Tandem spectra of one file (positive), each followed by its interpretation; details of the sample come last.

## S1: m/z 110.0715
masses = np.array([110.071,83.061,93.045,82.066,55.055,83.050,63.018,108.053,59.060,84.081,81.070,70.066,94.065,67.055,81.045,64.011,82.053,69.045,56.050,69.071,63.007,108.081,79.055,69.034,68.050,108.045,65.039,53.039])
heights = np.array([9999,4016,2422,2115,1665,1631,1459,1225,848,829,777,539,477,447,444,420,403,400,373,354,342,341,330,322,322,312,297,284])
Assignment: Composition C5H8N3+; not identified further. May be an in-source fragment. Elutes at 373 s. CE 30.

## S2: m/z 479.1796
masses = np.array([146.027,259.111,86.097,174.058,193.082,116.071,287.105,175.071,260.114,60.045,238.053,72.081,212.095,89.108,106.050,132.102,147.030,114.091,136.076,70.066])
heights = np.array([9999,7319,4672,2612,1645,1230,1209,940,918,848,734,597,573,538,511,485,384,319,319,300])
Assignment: By mass alone: 116.071 C5H10NO2+, 106.050 C3H8NO3+, 89.108 C4H13N2+, 86.097 C5H12N+, 72.081 C4H10N+, 60.045 C2H6NO+. Elutes at 370 s. CE 30.

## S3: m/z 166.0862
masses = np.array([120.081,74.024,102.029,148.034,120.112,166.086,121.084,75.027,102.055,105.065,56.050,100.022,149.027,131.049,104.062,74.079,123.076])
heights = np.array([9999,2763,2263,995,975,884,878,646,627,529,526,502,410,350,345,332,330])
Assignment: Likely formula C9H11NO2 ([M+H]+, ion C9H12NO2+). Confidence 0.71. The spectrum may be mixed. Elutes at 375 s. CE 30.
Candidates, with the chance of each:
Phenylalanine, NC(Cc1ccccc1)C(=O)O as [M+H]+: 0.10
Cinnamic acid, O=C(O)C=Cc1ccccc1 as [M+NH4]+: 0.07
something else: 0.83
Peak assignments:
56.050 C3H6N+
74.024 C2H4NO2+ (loss of C7H8)
102.055 C4H8NO2+ (loss of C5H4)
120.081 C8H10N+ (loss of CH2O2)
166.086 precursor

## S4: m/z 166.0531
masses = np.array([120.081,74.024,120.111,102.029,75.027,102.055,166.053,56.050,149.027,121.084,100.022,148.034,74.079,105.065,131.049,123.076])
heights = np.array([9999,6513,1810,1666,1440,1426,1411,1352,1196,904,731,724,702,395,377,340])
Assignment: Composition C5H12NO3S+; not identified further. Another ion of the same compound would help confirm this. Some main peaks are unassigned, so the spectrum may be mixed. The spectrum may be mixed. Elutes at 380 s. CE 30.

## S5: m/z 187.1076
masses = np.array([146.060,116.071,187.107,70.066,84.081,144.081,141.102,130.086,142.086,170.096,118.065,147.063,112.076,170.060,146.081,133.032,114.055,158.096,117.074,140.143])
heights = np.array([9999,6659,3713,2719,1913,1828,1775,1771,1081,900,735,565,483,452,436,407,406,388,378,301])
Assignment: Likely formula C8H14N2O3 ([M+H]+, ion C8H15N2O3+). Confidence 0.94. Elutes at 378 s. CE 30.
Candidates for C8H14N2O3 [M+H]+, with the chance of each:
Alanyl-proline, CC(N)C(=O)N1CCCC1C(=O)O: 0.17
something else: 0.83
Peak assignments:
70.066 C4H8N+
84.081 C5H10N+
112.076 C6H10NO+ (loss of C2H5NO2)
114.055 C5H8NO2+ (loss of C3H7NO)
116.071 C5H10NO2+ (loss of C3H5NO)
130.086 C6H12NO2+ (loss of C2H3NO)
141.102 C7H13N2O+ (loss of CH2O2)
142.086 C7H12NO2+ (loss of CH3NO)
146.081 C6H12NO3+ (loss of C2H3N)
187.107 precursor

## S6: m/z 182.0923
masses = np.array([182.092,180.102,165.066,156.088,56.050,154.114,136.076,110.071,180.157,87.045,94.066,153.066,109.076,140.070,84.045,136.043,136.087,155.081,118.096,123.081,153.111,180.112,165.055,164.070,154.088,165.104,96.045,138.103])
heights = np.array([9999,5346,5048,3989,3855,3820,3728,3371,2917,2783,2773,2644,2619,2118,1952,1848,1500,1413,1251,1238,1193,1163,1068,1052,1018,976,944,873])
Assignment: Composition C8H12N3O2+; not identified further. Confidence 0.99. Elutes at 380 s. CE 30.
Peak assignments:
56.050 C3H6N+
84.045 C4H6NO+ (loss of C4H6N2O)
87.045 C4H7O2+ (loss of C4H5N3)
94.066 C6H8N+ (loss of C2H4N2O2)
96.045 C5H6NO+ (loss of C3H6N2O)
109.076 C6H9N2+ (loss of C2H3NO2)
110.071 C5H8N3+ (loss of C3H4O2)
136.087 C7H10N3+ (loss of CH2O2)
138.103 C7H12N3+ (loss of CO2)
140.070 C7H10NO2+ (loss of CH2N2)
153.066 C7H9N2O2+ (loss of CH3N)
155.081 C7H11N2O2+ (loss of HCN)
165.066 C8H9N2O2+ (loss of NH3)
182.092 precursor

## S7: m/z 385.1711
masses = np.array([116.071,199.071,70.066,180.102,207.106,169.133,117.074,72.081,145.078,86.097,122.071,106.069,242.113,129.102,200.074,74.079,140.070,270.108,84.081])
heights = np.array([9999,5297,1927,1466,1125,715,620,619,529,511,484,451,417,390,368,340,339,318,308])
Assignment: Best ion formula, uncertain: C16H25N4O7+. Confidence 0.59. Elutes at 380 s. CE 30.
Peak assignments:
70.066 C4H8N+
72.081 C4H10N+
86.097 C5H12N+
116.071 C5H10NO2+
122.071 C6H8N3+
169.133 C9H17N2O+
180.102 C10H14NO2+
199.071 C8H11N2O4+
242.113 C10H16N3O4+

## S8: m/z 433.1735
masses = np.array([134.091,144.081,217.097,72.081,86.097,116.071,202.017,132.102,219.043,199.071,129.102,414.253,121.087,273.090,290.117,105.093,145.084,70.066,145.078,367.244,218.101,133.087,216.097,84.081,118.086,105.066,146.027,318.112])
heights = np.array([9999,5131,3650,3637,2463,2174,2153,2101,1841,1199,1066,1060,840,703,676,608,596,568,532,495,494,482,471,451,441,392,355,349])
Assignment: By mass alone: 144.081 C10H10N+, 116.071 C5H10NO2+, 86.097 C5H12N+, 72.081 C4H10N+, 70.066 C4H8N+. Elutes at 373 s. CE 30.

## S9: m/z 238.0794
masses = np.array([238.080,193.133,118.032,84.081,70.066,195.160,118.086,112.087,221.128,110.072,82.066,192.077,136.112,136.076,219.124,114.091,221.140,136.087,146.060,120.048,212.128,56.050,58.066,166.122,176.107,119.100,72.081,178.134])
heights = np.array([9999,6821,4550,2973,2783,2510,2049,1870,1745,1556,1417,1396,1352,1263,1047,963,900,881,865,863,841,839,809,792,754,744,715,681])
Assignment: Composition C8H13N3NaO4+; not identified further. Another ion of the same compound would help confirm this. Elutes at 371 s. CE 30.

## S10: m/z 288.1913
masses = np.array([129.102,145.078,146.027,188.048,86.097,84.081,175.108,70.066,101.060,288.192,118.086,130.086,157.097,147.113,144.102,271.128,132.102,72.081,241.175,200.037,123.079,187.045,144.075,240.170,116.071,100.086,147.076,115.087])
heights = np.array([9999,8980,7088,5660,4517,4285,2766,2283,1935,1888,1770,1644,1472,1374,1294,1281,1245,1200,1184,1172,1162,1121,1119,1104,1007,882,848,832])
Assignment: Likely formula C13H25N3O4 ([M+H]+, ion C13H26N3O4+). Confidence 0.78. The spectrum may be mixed. Elutes at 376 s. CE 30.
Peak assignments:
70.066 C4H8N+
72.081 C4H10N+
84.081 C5H10N+
86.097 C5H12N+
101.060 C5H9O2+
115.087 C5H11N2O+
116.071 C5H10NO2+
118.086 C5H12NO2+
123.079 C6H9N3+•
129.102 C6H13N2O+
130.086 C6H12NO2+
132.102 C6H14NO2+
144.102 C7H14NO2+
147.076 C5H11N2O3+
147.113 C6H15N2O2+
157.097 C7H13N2O2+
175.108 C7H15N2O3+
240.170 C12H22N3O2+ (loss of CH4O2)
288.192 precursor

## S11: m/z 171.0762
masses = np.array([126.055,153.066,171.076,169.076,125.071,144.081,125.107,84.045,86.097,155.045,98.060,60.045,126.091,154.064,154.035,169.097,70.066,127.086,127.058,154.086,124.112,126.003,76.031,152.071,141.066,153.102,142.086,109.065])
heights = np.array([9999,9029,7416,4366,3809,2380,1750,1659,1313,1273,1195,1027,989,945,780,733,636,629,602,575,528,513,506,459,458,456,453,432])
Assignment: Best ion formula, uncertain: C7H11N2O3+. Confidence 0.78. Elutes at 377 s. CE 30.
Peak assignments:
60.045 C2H6NO+
70.066 C4H8N+
84.045 C4H6NO+ (loss of C3H5NO2)
98.060 C5H8NO+ (loss of C2H3NO2)
125.071 C6H9N2O+ (loss of CH2O2)
126.055 C6H8NO2+ (loss of CH3NO)
127.086 C6H11N2O+ (loss of CO2)
141.066 C6H9N2O2+ (loss of CH2O)
153.066 C7H9N2O2+ (loss of H2O)
155.045 C6H7N2O3+ (loss of CH4)
171.076 precursor

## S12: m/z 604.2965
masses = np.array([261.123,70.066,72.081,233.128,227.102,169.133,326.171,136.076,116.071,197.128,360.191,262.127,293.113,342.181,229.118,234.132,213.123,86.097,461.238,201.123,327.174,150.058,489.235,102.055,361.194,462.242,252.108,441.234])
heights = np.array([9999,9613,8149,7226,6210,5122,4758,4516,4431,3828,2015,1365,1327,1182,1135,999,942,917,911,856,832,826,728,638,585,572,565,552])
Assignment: [M+H]+ of C29H41N5O9; a weak lead is beta-casochemotide-1, CC(C)C(NC(=O)C1CCCN1C(=O)C(N)Cc1ccc(O)cc1)C(=O)NC(CCC(=O)O)C(=O)N1CCCC1C(=O)O or something close to it. Likely class: Polypeptides. Confidence 0.53. Elutes at 377 s. CE 30.
Candidates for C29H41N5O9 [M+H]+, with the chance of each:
beta-casochemotide-1, CC(C)C(NC(=O)C1CCCN1C(=O)C(N)Cc1ccc(O)cc1)C(=O)NC(CCC(=O)O)C(=O)N1CCCC1C(=O)O: 0.44
something else: 0.56
Peak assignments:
70.066 C4H8N+
72.081 C4H10N+
86.097 C5H12N+
102.055 C4H8NO2+
116.071 C5H10NO2+
136.076 C8H10NO+
169.133 C9H17N2O+
197.128 C10H17N2O2+
201.123 C9H17N2O3+
213.123 C10H17N2O3+
227.102 C10H15N2O4+
229.118 C10H17N2O4+
233.128 C13H17N2O2+
261.123 C14H17N2O3+
326.171 C15H24N3O5+
342.181 C19H24N3O3+
360.191 C19H26N3O4+
441.234 C20H33N4O7+
461.238 C23H33N4O6+
462.242 C27H32N3O4+
489.235 C24H33N4O7+

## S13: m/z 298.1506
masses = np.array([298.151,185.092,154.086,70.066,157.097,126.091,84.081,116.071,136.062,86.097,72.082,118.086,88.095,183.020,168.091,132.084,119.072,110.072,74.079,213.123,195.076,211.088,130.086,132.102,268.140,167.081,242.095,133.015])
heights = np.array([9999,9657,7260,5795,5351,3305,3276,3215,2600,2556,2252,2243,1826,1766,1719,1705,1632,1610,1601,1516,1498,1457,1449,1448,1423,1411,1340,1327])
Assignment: Losses from the precursor: CH2O to 268.140. By mass alone: 118.086 C5H12NO2+, 116.071 C5H10NO2+, 86.097 C5H12N+, 84.081 C5H10N+, 72.082 C4H10N+, 70.066 C4H8N+. Elutes at 379 s. CE 30.

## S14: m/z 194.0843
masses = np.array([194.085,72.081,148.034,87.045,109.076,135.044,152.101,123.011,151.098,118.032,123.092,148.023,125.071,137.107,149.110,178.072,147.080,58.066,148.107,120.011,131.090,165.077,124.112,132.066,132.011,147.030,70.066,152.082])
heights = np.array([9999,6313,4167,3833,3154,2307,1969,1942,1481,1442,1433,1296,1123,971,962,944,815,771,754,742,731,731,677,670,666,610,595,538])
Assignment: Best ion formula, uncertain: C7H16NO3S+. This spectrum alone may not be enough to confirm it. Elutes at 378 s. CE 30.

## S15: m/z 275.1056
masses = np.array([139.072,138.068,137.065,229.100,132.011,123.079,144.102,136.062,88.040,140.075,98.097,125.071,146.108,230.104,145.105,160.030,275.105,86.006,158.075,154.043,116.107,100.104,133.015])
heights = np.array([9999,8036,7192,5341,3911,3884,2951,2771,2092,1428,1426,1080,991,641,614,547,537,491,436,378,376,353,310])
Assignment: Likely formula C11H18N2O4S ([M+H]+, ion C11H19N2O4S+). This scan alone may not settle the call. Confidence 0.73. Elutes at 381 s. CE 30.
Peak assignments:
86.006 C3H4NS+
88.040 C3H6NO2+
98.097 C6H12N+
125.071 C6H9N2O+
132.011 C4H6NO2S+
138.068 C8H10O2+•
139.072 C3H11N2O4+
144.102 C7H14NO2+
229.100 C10H17N2O2S+ (loss of CH2O2)
275.105 precursor

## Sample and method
Species: Mus musculus gut microbiota
Mass spectrometer: Thermo Q Exactive Orbitrap
This injection: dose: 4 g/L; treatment: 13C-inulin; method: HILIC positive mode; material: culture medium of fecal microbiota; time: 24 h; chromatography: HILIC; SeQuant ZIC-HILIC (150 x 2.1mm, 5um)
Project: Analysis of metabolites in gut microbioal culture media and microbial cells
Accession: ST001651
